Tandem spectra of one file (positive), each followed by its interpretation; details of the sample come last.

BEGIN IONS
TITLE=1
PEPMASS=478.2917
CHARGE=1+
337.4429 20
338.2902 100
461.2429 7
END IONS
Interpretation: Tentative composition C23H45NO7P+. This scan alone may not settle the call. Retention 78.1 min. CE 35.

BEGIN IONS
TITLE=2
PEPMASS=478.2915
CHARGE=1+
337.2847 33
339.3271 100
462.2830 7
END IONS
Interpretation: Tentative composition C23H45NO7P+. Class: Glycerophospholipids. This scan alone may not settle the call. Estimated probability 0.89. Retention 78.2 min. CE 35.
Annotated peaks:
- m/z 339.3271 C22H43O2+ (loss of CH2NO5P)

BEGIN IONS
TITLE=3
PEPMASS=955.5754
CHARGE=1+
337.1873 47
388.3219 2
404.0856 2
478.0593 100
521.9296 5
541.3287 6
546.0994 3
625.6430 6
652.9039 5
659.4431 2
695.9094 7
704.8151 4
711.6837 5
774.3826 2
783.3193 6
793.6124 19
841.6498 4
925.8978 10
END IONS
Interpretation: Tentative composition C46H89N2O14P2+. This ion alone may not settle the call. Retention 78.3 min. CE 35.

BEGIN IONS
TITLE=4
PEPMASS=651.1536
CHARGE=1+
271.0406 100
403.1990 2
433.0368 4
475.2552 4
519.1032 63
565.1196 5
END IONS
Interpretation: The ion is C29H31O17+. This scan alone may not settle the call. Retention 78.3 min. CE 35.

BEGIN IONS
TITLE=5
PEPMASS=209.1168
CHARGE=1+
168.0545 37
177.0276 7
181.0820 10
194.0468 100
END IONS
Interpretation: The ion is C12H17O3+. This scan alone may not settle the call. Some main peaks are unassigned, so the spectrum may be mixed. Retention 78.4 min. CE 35.

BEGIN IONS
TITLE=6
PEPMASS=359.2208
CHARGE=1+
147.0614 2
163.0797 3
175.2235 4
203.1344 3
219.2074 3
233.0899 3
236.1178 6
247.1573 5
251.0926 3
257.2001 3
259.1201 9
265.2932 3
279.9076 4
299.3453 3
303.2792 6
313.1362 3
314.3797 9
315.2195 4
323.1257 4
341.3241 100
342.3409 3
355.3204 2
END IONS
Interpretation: The ion is C22H31O4+. This scan alone may not settle the call. Some main peaks are unassigned, so the spectrum may be mixed. Retention 78.5 min. CE 35.

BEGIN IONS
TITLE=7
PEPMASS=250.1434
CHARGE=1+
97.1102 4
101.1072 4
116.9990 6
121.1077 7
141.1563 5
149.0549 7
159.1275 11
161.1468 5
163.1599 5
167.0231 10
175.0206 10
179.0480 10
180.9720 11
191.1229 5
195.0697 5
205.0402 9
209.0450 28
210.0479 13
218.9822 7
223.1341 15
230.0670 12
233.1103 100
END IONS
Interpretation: Tentative composition C14H20NO3+. This scan alone may not settle the call. Some main peaks are unassigned, so the spectrum may be mixed. Retention 78.5 min. CE 35.

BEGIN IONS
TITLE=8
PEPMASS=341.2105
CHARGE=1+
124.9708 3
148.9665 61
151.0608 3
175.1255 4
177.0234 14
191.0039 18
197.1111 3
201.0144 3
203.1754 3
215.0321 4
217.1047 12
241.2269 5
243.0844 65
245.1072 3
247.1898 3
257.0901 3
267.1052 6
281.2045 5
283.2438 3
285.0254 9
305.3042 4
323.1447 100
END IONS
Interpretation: The ion is C22H29O3+. This scan alone may not settle the call. Some main peaks are unassigned, so the spectrum may be mixed. Retention 78.6 min. CE 35.

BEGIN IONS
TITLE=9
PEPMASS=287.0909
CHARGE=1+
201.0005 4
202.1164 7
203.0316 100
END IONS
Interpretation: The ion is C16H15O5+. This scan alone may not settle the call. Some main peaks are unassigned, so the spectrum may be mixed. Retention 78.6 min. CE 35.

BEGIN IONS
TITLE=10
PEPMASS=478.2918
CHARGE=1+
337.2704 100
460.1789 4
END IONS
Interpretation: The ion is C23H45NO7P+. This scan alone may not settle the call. Retention 78.6 min. CE 35.

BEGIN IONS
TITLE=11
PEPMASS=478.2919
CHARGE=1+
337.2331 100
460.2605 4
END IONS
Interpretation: The ion is C23H45NO7P+. This scan alone may not settle the call. Retention 78.6 min. CE 35.

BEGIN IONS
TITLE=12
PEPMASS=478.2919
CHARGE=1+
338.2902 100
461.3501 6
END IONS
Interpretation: The ion is C23H45NO7P+. This scan alone may not settle the call. Retention 78.6 min. CE 35.

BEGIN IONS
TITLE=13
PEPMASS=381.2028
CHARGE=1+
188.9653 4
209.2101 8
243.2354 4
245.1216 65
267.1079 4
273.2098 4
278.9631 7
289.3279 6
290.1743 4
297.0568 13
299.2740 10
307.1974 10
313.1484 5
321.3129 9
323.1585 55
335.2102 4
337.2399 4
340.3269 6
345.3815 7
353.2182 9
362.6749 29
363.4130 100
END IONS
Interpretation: Tentative composition C22H30NaO4+. This ion alone may not settle the call. Some main peaks are unassigned, so the spectrum may be mixed. Retention 78.7 min. CE 35.

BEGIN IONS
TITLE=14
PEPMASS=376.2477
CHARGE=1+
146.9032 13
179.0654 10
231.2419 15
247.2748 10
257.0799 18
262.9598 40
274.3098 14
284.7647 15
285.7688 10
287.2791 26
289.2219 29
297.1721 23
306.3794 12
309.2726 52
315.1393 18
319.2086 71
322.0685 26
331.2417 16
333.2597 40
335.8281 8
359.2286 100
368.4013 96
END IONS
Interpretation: Tentative composition C22H34NO4+. Some main peaks are unassigned, so the spectrum may be mixed. Retention 78.7 min. CE 35.

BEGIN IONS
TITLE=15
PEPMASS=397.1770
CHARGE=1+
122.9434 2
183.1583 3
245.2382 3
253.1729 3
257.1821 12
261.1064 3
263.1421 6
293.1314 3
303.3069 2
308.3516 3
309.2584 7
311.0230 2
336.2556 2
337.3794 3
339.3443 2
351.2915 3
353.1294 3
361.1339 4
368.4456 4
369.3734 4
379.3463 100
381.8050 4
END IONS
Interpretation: Tentative composition C22H30KO4+. This ion alone may not settle the call. Some main peaks are unassigned, so the spectrum may be mixed. Retention 78.8 min. CE 35.

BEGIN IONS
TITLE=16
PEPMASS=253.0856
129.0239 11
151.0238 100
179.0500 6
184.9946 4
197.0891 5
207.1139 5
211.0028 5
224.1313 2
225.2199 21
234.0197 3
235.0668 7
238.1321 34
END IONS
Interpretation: The ion is C16H13O3+. This scan alone may not settle the call. Some main peaks are unassigned, so the spectrum may be mixed. Retention 78.8 min. CE 35.

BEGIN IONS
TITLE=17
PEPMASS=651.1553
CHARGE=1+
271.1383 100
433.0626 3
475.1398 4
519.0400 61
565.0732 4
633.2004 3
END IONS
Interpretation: The ion is C29H31O17+. This scan alone may not settle the call. Retention 78.9 min. CE 35.

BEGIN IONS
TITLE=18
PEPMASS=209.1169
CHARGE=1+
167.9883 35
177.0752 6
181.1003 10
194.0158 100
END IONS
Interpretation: The ion is C12H17O3+. This scan alone may not settle the call. Some main peaks are unassigned, so the spectrum may be mixed. Retention 79.0 min. CE 35.

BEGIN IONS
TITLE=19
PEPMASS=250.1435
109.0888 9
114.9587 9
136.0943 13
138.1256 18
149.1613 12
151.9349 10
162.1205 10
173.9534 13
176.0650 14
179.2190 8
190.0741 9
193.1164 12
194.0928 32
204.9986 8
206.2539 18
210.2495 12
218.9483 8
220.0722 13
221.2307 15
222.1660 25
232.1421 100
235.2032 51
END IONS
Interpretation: Tentative composition C14H20NO3+. Some main peaks are unassigned, so the spectrum may be mixed. Retention 79.0 min. CE 35.

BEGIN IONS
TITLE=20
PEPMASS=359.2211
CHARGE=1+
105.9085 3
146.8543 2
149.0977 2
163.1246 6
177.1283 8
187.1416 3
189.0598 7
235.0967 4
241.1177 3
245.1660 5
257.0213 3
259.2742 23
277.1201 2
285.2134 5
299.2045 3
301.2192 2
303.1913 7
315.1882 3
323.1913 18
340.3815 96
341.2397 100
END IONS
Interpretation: The ion is C22H31O4+. This scan alone may not settle the call. Some main peaks are unassigned, so the spectrum may be mixed. Retention 79.1 min. CE 35.

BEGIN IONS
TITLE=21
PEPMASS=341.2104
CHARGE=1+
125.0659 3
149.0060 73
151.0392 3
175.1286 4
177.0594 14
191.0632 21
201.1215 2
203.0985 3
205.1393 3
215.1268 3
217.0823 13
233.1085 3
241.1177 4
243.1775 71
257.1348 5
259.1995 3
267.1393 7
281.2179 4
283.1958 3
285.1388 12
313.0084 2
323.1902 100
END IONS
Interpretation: The ion is C22H29O3+. This scan alone may not settle the call. Some main peaks are unassigned, so the spectrum may be mixed. Retention 79.1 min. CE 35.

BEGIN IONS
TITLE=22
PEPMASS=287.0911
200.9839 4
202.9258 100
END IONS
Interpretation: Tentative composition C16H15O5+. This scan alone may not settle the call. Some main peaks are unassigned, so the spectrum may be mixed. Retention 79.1 min. CE 35.

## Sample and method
Listed for the study as a whole: Petroselinum crispum, blank sample
Instrument: LTQ-FT (Thermo Fisher Scientific)
Run details: cultivar: Paramount; treatment: greenhouse grown, 34S labeled; tissue: shoot; organism: Petroselinum crispum
Title: LC-MS analysis of parsley
